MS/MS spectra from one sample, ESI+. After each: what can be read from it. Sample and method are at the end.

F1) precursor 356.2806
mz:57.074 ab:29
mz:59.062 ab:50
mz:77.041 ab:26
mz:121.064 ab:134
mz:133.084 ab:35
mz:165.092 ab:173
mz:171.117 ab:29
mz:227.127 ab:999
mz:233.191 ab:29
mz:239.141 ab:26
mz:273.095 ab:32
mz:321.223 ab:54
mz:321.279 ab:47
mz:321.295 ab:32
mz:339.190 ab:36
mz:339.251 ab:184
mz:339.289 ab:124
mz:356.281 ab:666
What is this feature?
Ion formula probably C20H38NO4+. This scan alone may not settle the call. It comes off at 1.2 min.
Assigned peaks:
356.281 C20H38NO4+ (precursor)
339.251 C20H35O4+ loss of NH3
227.127 C12H19O4+ loss of C8H19N
121.064 C8H9O+

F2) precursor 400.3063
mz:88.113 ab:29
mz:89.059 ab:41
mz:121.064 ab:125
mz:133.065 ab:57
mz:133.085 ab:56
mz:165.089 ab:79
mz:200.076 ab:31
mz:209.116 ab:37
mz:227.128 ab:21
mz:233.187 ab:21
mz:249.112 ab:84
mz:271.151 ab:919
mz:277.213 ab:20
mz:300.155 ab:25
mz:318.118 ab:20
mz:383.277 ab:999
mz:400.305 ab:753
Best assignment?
Composition C22H42NO5+; not identified further. This scan alone may not settle the call. It comes off at 1.2 min.

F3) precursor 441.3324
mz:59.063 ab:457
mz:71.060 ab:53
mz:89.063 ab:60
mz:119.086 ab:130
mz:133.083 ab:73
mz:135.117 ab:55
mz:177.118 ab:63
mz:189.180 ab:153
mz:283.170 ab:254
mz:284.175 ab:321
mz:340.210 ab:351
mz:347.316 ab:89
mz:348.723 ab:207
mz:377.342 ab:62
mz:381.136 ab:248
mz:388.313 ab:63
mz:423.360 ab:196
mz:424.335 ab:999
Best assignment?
By mass alone: 135.117 C10H15+, 119.086 C9H11+, 71.060 C3H7N2+. It comes off at 1.2 min.

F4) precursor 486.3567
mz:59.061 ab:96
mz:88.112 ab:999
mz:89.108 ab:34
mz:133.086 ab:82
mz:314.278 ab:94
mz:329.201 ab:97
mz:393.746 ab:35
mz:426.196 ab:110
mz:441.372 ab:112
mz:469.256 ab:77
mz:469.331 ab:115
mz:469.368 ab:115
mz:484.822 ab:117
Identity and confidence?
Formula candidates: C31H44N5+ (score 0.15, explains 47%). Losses from the precursor: NH3 to 469.331. By mass alone: 133.086 C6H13O3+, 88.112 C5H14N+, 59.061 C2H7N2+. It comes off at 1.2 min.

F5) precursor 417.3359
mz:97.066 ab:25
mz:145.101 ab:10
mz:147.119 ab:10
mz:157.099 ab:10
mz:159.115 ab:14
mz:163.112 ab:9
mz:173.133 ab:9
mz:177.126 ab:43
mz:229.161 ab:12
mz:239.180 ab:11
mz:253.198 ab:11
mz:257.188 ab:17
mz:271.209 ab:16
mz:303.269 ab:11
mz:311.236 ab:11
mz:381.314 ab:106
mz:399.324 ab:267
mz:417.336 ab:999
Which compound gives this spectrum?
Ion formula probably C27H45O3+. This scan alone may not settle the call. It comes off at 1.3 min.
Structure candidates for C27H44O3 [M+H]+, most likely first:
Calcitriol, C=C1C(=CC=C2CCCC3(C)C2CCC3C(C)CCCC(C)(C)O)CC(O)CC1O: 0.18
Secalciferol, C=C1CCC(O)CC1=CC=C1CCCC2(C)C1CCC2C(C)CCC(O)C(C)(C)O: 0.12
epoxy-7alpha-hydroxycholesterol, CC(CCC1OC1(C)C)C1CCC2C3C(O)C=C4CC(O)CCC4(C)C3CCC12C: 0.11
Tacalcitol, C=C1C(=CC=C2CCCC3(C)C2CCC3C(C)CCC(O)C(C)C)CC(O)CC1O: 0.06
other: 0.53
Assigned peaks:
417.336 C27H45O3+ (precursor)
399.324 C27H43O2+ loss of H2O
381.314 C27H41O+ loss of 2 H2O
303.269 C21H35O+ loss of C6H10O2

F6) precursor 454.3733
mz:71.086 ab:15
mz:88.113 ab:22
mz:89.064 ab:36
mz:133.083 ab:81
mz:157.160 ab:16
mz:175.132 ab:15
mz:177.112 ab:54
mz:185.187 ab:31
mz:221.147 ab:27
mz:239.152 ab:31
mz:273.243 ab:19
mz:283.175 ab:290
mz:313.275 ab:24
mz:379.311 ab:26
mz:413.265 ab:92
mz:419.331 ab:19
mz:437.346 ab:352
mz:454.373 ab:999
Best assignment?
C23H52NO7+; most likely C23H48O7 as [M+NH4]+. No structure assigned. Likely class: Organooxygen compounds. This scan alone may not settle the call. It comes off at 1.3 min.
Structure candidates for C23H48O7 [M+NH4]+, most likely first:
CCCCCCCCCCCOCCOCCOCCOCCOCCOCCO: 0.34
CCCCCCCCCCOCCOCCOCCOCCOCCOCCOC: 0.17
other: 0.49
Assigned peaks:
454.373 C23H52NO7+ (precursor)
437.346 C23H49O7+ loss of NH3
283.175 C12H27O7+ loss of C11H25N
177.112 C8H17O4+
175.132 C9H19O3+

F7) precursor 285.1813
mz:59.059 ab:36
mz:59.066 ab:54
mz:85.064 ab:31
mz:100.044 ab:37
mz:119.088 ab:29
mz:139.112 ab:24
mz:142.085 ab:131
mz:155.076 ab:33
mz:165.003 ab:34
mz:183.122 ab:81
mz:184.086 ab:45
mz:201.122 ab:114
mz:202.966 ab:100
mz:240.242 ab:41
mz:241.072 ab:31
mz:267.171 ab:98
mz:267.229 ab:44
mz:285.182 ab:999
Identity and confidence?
Losses from the precursor: H2O to 267.171. By mass alone: 139.112 C9H15O+. It comes off at 1.3 min.

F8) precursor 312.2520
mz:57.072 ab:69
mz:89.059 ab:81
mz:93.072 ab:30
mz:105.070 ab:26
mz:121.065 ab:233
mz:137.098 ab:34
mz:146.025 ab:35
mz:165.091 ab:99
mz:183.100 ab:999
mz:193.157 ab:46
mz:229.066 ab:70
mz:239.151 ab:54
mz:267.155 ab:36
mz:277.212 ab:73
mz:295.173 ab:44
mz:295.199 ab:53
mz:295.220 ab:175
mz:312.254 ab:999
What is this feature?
[M+NH4]+ of C18H30O3; best candidate, uncertain: NP-40, CC(C)(C)CC(C)(C)c1ccc(OCCOCCO)cc1. It comes off at 1.3 min.
Structure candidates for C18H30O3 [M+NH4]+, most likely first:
NP-40, CC(C)(C)CC(C)(C)c1ccc(OCCOCCO)cc1: 0.55
other: 0.45
Assigned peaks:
312.254 C18H34NO3+ (precursor)
193.157 C13H21O+ loss of C5H13NO2
183.100 C10H15O3+ loss of C8H19N
165.091 C10H13O2+ loss of C8H21NO
121.065 C8H9O+ loss of C10H25NO2

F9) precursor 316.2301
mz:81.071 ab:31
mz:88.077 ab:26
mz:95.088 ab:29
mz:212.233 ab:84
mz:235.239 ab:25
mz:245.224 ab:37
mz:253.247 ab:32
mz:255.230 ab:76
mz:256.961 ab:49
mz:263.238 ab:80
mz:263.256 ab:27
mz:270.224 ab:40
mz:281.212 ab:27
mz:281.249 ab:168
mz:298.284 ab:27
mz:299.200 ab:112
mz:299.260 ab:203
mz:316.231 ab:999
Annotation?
Ion formula probably C17H34NO2S+. This scan alone may not settle the call. It comes off at 1.3 min.

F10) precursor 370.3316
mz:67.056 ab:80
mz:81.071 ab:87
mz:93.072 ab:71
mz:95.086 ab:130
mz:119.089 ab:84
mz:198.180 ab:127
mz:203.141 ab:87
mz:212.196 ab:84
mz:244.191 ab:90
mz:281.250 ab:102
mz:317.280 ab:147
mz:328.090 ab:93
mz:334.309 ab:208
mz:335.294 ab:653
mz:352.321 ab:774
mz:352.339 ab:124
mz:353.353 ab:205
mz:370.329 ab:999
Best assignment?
Ion formula probably C22H44NO3+. This scan alone may not settle the call. It comes off at 1.3 min.
Assigned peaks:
370.329 C22H44NO3+ (precursor)
352.321 C22H42NO2+ loss of H2O
335.294 C22H39O2+ loss of H2O + NH3
334.309 C22H40NO+ loss of 2 H2O
244.191 C13H26NO3+ loss of C9H18
95.086 C7H11+

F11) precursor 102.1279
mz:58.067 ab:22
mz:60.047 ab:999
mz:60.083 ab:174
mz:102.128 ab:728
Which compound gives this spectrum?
Ion formula probably C6H16N+. It comes off at 1.3 min.

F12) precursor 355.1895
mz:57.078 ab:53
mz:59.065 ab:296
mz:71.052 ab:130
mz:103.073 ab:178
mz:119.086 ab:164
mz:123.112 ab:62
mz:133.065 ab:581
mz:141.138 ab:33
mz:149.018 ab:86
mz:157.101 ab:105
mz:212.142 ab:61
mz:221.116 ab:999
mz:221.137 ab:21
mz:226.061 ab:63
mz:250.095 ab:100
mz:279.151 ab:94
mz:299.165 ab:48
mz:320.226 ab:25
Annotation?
Ion formula probably C22H27O4+. This scan alone may not settle the call. It comes off at 1.4 min.
Assigned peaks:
299.165 C19H23O3+ loss of C3H4O
221.116 C13H17O3+ loss of C9H10O
157.101 C12H13+ loss of C10H14O4
133.065 C9H9O+
119.086 C9H11+

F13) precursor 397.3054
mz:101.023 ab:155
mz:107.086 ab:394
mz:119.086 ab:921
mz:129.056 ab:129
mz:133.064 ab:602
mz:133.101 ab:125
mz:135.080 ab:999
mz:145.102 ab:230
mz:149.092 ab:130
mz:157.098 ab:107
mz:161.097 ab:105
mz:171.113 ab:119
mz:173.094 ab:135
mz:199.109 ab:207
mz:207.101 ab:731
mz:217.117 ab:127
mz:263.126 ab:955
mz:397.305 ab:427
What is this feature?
By mass alone: 133.101 C10H13+, 119.086 C9H11+, 107.086 C8H11+, 101.023 C4H5O3+. It comes off at 1.4 min.

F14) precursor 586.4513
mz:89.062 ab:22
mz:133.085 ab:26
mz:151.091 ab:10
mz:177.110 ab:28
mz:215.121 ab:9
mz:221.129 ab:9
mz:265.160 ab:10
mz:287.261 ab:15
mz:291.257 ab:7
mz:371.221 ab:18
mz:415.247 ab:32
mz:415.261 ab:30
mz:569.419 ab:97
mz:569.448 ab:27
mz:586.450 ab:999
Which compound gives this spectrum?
Composition C29H64NO10+; not identified further. This scan alone may not settle the call. It comes off at 1.4 min.

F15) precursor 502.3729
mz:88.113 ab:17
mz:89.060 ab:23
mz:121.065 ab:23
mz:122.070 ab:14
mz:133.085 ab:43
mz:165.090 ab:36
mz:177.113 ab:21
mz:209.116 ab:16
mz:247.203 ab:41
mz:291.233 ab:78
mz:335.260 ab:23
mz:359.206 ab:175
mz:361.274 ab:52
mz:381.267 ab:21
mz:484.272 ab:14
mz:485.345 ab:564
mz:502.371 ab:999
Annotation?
C27H52NO7+; most likely C27H48O7 as [M+NH4]+. No structure assigned. Likely class: Benzene and substituted derivatives. It comes off at 1.4 min.
Structure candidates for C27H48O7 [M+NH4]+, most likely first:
CCCCCCC(C)(C)c1ccc(OCCOCCOCCOCCOCCOCCO)cc1: 0.13
CCCCCCCCCc1ccc(OCCOCCOCCOCCOCCOCCO)cc1: 0.12
other: 0.75
Assigned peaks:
502.371 C27H52NO7+ (precursor)
485.345 C27H49O7+ loss of NH3
359.206 C18H31O7+ loss of C9H21N
165.090 C10H13O2+
121.065 C8H9O+

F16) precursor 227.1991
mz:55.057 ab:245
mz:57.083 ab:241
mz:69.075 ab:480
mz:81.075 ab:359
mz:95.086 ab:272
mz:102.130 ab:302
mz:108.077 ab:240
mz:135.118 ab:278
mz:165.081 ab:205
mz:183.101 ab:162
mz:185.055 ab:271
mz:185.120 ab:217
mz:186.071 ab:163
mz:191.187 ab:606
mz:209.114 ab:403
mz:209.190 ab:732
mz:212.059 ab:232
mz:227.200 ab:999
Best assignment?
Composition C14H27O2+; not identified further. This scan alone may not settle the call. It comes off at 1.4 min.

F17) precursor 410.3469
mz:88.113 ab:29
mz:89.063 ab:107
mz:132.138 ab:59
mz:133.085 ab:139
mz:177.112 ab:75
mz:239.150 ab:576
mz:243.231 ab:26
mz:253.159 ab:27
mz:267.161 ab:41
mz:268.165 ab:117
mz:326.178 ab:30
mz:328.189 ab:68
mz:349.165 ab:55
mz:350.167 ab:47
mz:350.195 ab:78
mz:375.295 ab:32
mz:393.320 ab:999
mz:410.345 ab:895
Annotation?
Tentatively 2-[2-[2-[2-(2-undecoxyethoxy)ethoxy]ethoxy]ethoxy]ethanol, CCCCCCCCCCCOCCOCCOCCOCCOCCO or a related isomer (C21H44O6, [M+NH4]+). Likely class: Organooxygen compounds. It comes off at 1.4 min.
Structure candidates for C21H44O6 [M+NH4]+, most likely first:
2-[2-[2-[2-(2-undecoxyethoxy)ethoxy]ethoxy]ethoxy]ethanol, CCCCCCCCCCCOCCOCCOCCOCCOCCO: 0.53
CCCCCCCCCC(C)OCCOCCOCCOCCOCCO: 0.06
CCCCCCCC(C)CCOCCOCCOCCOCCOCCO: 0.05
CCCCCCCCC(C)COCCOCCOCCOCCOCCO: 0.05
other: 0.31
Assigned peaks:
410.345 C21H48NO6+ (precursor)
393.320 C21H45O6+ loss of NH3
239.150 C10H23O6+ loss of C11H25N

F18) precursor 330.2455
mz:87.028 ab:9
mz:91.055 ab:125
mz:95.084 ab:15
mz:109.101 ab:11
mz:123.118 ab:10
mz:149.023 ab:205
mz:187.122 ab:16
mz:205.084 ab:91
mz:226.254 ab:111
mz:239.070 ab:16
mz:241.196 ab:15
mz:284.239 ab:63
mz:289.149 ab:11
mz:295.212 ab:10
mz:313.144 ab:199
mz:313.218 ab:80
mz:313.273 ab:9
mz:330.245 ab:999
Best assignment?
C18H36NO2S+; most likely C18H35NO2S as [M+H]+. No structure assigned. It comes off at 1.5 min.

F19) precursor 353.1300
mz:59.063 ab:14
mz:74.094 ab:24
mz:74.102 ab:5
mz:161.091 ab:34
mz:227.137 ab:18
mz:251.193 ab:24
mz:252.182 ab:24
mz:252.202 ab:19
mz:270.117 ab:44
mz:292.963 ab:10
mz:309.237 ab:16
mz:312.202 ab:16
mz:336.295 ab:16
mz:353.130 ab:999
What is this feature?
Ion formula probably C23H22KO+. Another ion of the same compound would help confirm this. It comes off at 1.5 min.

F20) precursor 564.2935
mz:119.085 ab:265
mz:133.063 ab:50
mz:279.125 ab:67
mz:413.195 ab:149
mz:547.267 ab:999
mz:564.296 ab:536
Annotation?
Ion formula probably C33H42NO7+. It comes off at 1.5 min.
Assigned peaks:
564.296 C33H42NO7+ (precursor)
547.267 C33H39O7+ loss of NH3
413.195 C24H29O6+ loss of C9H13NO
119.085 C9H11+

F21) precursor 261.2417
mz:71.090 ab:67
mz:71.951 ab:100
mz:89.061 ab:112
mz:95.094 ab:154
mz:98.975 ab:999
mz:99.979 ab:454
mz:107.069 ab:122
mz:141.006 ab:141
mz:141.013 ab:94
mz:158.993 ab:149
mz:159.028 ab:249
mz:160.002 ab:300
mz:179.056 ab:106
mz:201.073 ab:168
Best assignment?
By mass alone: 107.069 C4H11O3+, 89.061 C4H9O2+. It comes off at 1.6 min.

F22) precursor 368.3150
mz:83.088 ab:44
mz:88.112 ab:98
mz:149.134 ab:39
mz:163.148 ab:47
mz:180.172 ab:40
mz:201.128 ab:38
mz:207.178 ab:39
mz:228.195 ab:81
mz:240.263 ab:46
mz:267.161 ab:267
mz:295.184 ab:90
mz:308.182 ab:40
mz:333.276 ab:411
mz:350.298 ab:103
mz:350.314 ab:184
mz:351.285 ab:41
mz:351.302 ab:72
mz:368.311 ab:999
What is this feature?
By mass alone: 163.148 C12H19+, 88.112 C5H14N+. It comes off at 1.6 min.

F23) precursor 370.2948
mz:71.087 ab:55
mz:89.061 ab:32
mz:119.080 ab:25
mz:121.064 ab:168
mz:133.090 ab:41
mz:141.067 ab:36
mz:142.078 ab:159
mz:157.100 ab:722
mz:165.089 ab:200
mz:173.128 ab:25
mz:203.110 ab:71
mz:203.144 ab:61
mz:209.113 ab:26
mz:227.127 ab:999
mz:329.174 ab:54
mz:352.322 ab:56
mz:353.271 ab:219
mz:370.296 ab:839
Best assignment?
C21H40NO4+; most likely C21H36O4 as [M+NH4]+. No structure assigned. This scan alone may not settle the call. It comes off at 1.6 min.
Structure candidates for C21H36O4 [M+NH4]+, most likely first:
CCCCCCC(C)(C)c1ccc(OCCOCCOCCO)cc1: 0.31
other: 0.69
Assigned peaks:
370.296 C21H40NO4+ (precursor)
227.127 C12H19O4+ loss of C9H21N
157.100 C12H13+
142.078 C11H10+•
121.064 C8H9O+

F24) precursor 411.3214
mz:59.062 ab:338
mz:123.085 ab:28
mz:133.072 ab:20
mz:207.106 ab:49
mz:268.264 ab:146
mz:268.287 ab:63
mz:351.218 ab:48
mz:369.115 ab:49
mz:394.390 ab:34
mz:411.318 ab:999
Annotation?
Ion formula probably C23H43N2O4+. Another ion of the same compound would help confirm this. It comes off at 1.6 min.

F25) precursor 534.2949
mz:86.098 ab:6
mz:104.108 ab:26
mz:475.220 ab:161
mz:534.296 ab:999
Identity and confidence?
C24H50KNO7P+; most likely C24H50NO7P as [M+K]+. No structure assigned. Likely class: Glycerophospholipids. It comes off at 1.6 min.
Assigned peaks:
534.296 C24H50KNO7P+ (precursor)
475.220 C21H41KO7P+ loss of C3H9N
104.108 C5H14NO+

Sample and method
Organism: Homo sapiens
This injection: material: cells; medium: delipidated serum DMEM; strain: HuH-7_Lok; treatment: BSA-oleic acid; dose: 200 uM; method: positive mode QTOF; genotype: LOC antisense knockdown; time: 24 hours
Title: Metabolomics Workbench ST000680 - GNPS - Functional genomics study on Non Alcoholic fatty liver disease (NAFLD) - part III
Tags: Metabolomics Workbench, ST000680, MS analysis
